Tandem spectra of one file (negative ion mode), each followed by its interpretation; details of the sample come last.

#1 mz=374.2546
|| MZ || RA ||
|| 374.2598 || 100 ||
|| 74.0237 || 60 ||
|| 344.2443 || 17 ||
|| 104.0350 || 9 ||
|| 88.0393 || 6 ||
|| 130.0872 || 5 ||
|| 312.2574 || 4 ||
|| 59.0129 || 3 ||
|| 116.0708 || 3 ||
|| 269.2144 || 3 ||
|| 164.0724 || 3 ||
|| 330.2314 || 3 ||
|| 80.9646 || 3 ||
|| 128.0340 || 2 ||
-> Low-mass fragments fit 130.0872 C6H12NO2-, 116.0708 C5H10NO2-, 104.0350 C3H6NO3-, 88.0393 C3H6NO2-, 74.0237 C2H4NO2-, 59.0129 C2H3O2-. Commonly read as 74.0237 (glycinate), though other structures fit. It comes off at 331 s. CE 40.

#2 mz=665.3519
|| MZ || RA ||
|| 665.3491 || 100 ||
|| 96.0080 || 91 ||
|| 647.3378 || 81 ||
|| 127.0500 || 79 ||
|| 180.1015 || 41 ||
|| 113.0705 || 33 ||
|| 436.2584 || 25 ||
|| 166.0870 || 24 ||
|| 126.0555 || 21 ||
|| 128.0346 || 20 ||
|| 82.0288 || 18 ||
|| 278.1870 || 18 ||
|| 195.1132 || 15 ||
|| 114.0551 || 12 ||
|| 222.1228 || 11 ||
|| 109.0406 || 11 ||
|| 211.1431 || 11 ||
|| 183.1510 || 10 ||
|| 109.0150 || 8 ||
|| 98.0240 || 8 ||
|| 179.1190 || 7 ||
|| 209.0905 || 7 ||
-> Precursor loses H2O to 647.3378. Low-mass fragments fit 128.0346 C5H6NO3-, 114.0551 C5H8NO2-, 98.0240 C4H4NO2-, 96.0080 C4H2NO2-, 82.0288 C4H4NO-. Ranked ion formulas (unconfirmed): C30H53N2O14- (94% of fragment height); C36H49N4O8- (94% of fragment height). It comes off at 331 s. CE 40.

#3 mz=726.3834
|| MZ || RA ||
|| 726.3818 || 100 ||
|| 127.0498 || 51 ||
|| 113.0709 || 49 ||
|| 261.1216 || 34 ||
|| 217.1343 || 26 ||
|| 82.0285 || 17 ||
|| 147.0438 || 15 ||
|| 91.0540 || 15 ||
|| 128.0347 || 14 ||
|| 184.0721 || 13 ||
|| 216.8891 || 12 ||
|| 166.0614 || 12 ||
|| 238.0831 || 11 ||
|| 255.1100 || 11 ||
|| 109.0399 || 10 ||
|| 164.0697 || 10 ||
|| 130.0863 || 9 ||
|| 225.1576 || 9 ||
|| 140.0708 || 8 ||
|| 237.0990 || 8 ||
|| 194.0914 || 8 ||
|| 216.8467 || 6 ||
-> Low-mass fragments fit 128.0347 C5H6NO3-, 113.0709 C5H9N2O-. It comes off at 331 s. CE 40.

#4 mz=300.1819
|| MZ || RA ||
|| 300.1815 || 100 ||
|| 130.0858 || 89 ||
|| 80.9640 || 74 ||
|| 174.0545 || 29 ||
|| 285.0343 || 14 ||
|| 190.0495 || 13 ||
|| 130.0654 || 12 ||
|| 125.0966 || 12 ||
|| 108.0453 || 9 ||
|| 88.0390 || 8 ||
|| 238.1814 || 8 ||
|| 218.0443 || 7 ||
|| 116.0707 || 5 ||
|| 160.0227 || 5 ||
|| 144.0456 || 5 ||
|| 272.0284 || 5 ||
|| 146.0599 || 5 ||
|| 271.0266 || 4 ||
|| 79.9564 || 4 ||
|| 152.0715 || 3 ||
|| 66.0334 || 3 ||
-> Low-mass fragments fit 116.0707 C5H10NO2-, 108.0453 C6H6NO-, 88.0390 C3H6NO2-. It comes off at 331 s. CE 40.

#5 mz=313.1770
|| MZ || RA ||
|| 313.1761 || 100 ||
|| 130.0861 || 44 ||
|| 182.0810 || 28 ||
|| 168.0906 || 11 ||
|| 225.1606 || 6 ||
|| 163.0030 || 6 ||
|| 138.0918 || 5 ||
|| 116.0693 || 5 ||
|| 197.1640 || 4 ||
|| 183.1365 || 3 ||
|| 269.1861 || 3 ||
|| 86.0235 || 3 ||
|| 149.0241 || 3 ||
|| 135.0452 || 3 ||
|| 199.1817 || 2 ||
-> Ranked ion formulas (unconfirmed): C15H25N2O5- (87% of fragment height). If right, neutral C15H26N2O5, [M-H]-. Under C15H25N2O5-: fragments: 269.1861 C14H25N2O3-, 225.1606 C12H21N2O2-, 197.1640 C11H21N2O-, 183.1365 C11H19O2-, 182.0810 C9H12NO3-, 149.0241 C8H5O3-, 138.0918 C8H12NO-, 135.0452 C8H7O2-, 130.0861 C6H12NO2-, 116.0693 C5H10NO2-, 86.0235 C3H4NO2-. It comes off at 331 s. CE 40.

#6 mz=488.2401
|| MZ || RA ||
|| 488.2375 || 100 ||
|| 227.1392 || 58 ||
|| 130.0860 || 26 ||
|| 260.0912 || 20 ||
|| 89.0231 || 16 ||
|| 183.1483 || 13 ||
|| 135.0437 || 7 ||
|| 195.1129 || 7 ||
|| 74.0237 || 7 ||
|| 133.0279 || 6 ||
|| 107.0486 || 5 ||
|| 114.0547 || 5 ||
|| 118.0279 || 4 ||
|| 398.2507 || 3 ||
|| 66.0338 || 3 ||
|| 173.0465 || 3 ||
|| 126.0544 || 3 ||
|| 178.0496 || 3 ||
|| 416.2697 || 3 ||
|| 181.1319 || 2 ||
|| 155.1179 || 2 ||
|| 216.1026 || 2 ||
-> Low-mass fragments fit 89.0231 C3H5O3-, 74.0237 C2H4NO2-. Commonly read as 89.0231 (lactate), though other structures fit. Ranked ion formulas (unconfirmed): C25H34N3O7- (97% of fragment height). It comes off at 331 s. CE 40.

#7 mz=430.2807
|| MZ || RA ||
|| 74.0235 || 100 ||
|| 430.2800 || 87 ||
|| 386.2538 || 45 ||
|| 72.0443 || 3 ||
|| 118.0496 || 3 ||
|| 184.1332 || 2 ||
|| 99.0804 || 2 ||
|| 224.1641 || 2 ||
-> Ranked ion formulas (unconfirmed): C22H40NO7- (100% of fragment height). Under C22H40NO7-: peaks explained: 386.2538 C20H36NO6-, 74.0235 C2H4NO2-. It comes off at 332 s. CE 40.

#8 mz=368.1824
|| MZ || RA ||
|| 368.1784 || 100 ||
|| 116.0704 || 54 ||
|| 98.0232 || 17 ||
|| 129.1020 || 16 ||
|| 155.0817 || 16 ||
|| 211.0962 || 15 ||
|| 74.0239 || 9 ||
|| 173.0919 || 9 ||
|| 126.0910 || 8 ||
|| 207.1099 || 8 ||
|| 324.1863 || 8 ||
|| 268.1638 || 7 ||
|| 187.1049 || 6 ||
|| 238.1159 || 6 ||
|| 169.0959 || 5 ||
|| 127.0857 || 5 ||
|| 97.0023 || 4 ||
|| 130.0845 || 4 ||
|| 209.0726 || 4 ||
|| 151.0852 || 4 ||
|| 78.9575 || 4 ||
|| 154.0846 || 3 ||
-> Low-mass fragments fit 116.0704 C5H10NO2-, 74.0239 C2H4NO2-. Commonly read as 74.0239 (glycinate), though other structures fit. Ranked ion formulas (unconfirmed): C17H26N3O6- (81% of fragment height). It comes off at 332 s. CE 40.
